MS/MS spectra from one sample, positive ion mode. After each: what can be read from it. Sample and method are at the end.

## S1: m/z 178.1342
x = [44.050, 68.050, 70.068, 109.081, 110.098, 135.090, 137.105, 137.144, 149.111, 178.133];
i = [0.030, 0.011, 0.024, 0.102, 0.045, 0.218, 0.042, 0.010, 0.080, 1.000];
ion = ["C2H6N+", "C4H6N+", "", "", "C7H12N+", "C8H11N2+", "", "", "", "precursor"]
Interpretation: [M+H]+ of C10H15N3; best candidate, uncertain: Bethanidine, CN=C(NC)NCc1ccccc1. This scan alone may not settle the call.
Candidates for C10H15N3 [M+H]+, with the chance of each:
- Bethanidine, CN=C(NC)NCc1ccccc1: 0.59
- not listed: 0.41

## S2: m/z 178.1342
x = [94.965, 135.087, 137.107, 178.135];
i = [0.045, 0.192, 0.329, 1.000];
ion = ["", "", "C8H13N2+", "precursor"]
Interpretation: Ion formula probably C10H16N3+.

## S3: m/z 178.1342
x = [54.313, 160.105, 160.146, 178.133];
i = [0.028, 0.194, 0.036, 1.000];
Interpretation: Ion formula probably C10H16N3+. This scan alone may not settle the call.

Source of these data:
Organism or sample type: Colostethus imbricolus
MS platform: 6520 Quadrupole Time-of-Flight LC/MS
Material: skin
Project: Colostethus imbricolus - SBCN column
Keywords: TTX, Dendrobatoidea, Poison frogs, Alkaloids
